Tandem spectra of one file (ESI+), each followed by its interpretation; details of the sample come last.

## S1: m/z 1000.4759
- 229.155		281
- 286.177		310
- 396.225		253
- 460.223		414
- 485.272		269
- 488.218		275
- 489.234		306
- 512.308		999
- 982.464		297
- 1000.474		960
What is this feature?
Neutral losses: H2O to 982.464. RT 4.1 min.

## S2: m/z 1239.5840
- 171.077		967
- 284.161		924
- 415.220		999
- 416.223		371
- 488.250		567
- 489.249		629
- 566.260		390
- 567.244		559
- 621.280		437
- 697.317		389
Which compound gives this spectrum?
Low-mass fragments fit 171.077 C7H11N2O3+. RT 4.1 min.

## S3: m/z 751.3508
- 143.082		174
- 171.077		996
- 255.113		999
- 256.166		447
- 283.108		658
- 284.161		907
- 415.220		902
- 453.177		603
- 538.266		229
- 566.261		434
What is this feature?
Low-mass fragments fit 171.077 C7H11N2O3+, 143.082 C6H11N2O2+. RT 4.1 min.

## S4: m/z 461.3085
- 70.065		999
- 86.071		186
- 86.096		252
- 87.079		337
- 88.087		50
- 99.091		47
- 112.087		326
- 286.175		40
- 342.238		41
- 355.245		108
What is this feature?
Ion formula probably C20H41N6O6+. Another ion of the same compound would help confirm this. RT 4.2 min.
Fragment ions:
355.245 = C16H31N6O3+
112.087 = C5H10N3+
99.091 = C5H11N2+
88.087 = C3H10N3+
86.096 = C5H12N+
86.071 = C3H8N3+
70.065 = C4H8N+

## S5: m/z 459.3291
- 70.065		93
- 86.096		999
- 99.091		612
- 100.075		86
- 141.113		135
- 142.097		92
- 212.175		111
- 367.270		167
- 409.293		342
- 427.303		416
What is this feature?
Neutral losses: CH4O to 427.303. Low-mass fragments fit 99.091 C5H11N2+, 86.096 C5H12N+, 70.065 C4H8N+. Possible markers: 86.096 (leucine or isoleucine immonium). Tentative formulas, best first: C21H43N6O5+ (82% of fragment height). RT 4.1 min.

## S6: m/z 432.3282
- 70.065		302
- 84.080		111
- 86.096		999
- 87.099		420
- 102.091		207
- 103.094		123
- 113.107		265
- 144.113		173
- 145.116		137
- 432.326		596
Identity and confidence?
Low-mass fragments fit 144.113 C6H14N3O+, 113.107 C6H13N2+, 86.096 C5H12N+, 84.080 C5H10N+, 70.065 C4H8N+. Possible markers: 86.096 (leucine or isoleucine immonium), 70.065 (proline immonium). RT 4.1 min.

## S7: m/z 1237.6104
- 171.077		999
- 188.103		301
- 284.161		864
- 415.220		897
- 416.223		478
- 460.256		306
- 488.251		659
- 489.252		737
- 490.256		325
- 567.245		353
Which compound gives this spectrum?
Likely formula C29H42N6O9 ([2M+H]+, ion C58H85N12O18+). Another ion of the same compound would help confirm this. RT 4.1 min.
Fragment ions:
188.103 = C7H14N3O3+
171.077 = C7H11N2O3+

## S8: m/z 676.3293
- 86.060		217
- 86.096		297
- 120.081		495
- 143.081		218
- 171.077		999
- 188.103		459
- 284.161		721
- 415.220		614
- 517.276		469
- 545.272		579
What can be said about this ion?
Low-mass fragments fit 171.077 C7H11N2O3+, 143.081 C6H11N2O2+, 120.081 C8H10N+, 86.096 C5H12N+, 86.060 C4H8NO+. Possible markers: 120.081 (phenylalanine immonium), 86.096 (leucine or isoleucine immonium). RT 4.1 min.

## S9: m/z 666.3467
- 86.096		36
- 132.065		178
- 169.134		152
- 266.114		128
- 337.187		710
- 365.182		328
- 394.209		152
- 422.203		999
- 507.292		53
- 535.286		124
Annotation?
Ion formula probably C30H48N7O10+. Another ion of the same compound would help confirm this. RT 4.1 min.
Fragment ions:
535.286 = C25H39N6O7+
266.114 = C12H16N3O4+
169.134 = C9H17N2O+
132.065 = C5H10NO3+

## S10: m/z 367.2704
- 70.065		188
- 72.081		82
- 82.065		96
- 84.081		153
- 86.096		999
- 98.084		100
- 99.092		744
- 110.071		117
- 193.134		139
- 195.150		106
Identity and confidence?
Low-mass fragments fit 110.071 C5H8N3+, 99.092 C5H11N2+, 86.096 C5H12N+, 84.081 C5H10N+, 82.065 C5H8N+, 72.081 C4H10N+, 70.065 C4H8N+. Possible markers: 86.096 (leucine or isoleucine immonium), 84.081 (lysine or pipecolate immonium), 70.065 (proline immonium). Tentative formulas, best first: C19H35N4O3+ (97% of fragment height). RT 4.1 min.

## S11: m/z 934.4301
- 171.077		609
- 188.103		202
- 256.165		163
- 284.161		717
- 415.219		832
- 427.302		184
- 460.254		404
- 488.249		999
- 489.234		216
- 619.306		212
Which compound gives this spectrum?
Low-mass fragments fit 171.077 C7H11N2O3+. RT 4.2 min.

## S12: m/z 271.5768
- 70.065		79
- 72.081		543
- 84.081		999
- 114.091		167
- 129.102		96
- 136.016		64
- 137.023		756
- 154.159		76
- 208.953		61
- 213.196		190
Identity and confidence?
Low-mass fragments fit 70.065 C4H8N+. RT 4.1 min.

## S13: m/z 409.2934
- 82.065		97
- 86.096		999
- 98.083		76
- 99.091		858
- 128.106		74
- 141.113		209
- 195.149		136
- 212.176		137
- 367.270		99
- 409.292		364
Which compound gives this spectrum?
Ion formula C20H37N6O3+; adduct and structure open. Class: Carboxylic acids and derivatives. RT 4.1 min.
Chance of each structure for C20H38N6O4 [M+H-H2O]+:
leupeptin, CC(=O)NC(CC(C)C)C(=O)NC(CC(C)C)C(=O)NC(C=O)CCCNC(=N)N: 0.30
none of these: 0.70
Fragment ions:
409.292 = C20H37N6O3+ (precursor)
367.270 = C19H35N4O3+ (CH2N2 lost)
212.176 = C11H22N3O+
195.149 = C11H19N2O+
141.113 = C6H13N4+
128.106 = C7H14NO+
99.091 = C5H11N2+
86.096 = C5H12N+
82.065 = C5H8N+

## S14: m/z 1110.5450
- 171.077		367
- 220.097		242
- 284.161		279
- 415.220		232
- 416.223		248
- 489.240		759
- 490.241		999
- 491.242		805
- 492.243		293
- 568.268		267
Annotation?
Low-mass fragments fit 171.077 C7H11N2O3+. RT 4.1 min.

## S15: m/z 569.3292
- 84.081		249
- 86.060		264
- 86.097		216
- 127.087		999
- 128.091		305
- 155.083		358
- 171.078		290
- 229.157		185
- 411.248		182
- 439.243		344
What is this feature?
Likely formula C26H44N6O8 ([M+H]+, ion C26H45N6O8+). A better scan would help confirm this. RT 4.1 min.
Fragment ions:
229.157 = C14H19N3+•
155.083 = C7H11N2O2+
127.087 = C6H11N2O+
86.097 = C5H12N+
86.060 = C4H8NO+
84.081 = C5H10N+

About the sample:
Source: Burkholderia
Instrument: Orbitrap ID-X
Preparation in this study: Culture extracts made by butanol extraction, XAD resin adsorption or methanol pellet extraction; non-targeted LC-MS/MS on an Orbitrap ID-X.
Extract: butanol
Method: Orbitrap ID-X LC-MS/MS
Medium: 2S4G
Study: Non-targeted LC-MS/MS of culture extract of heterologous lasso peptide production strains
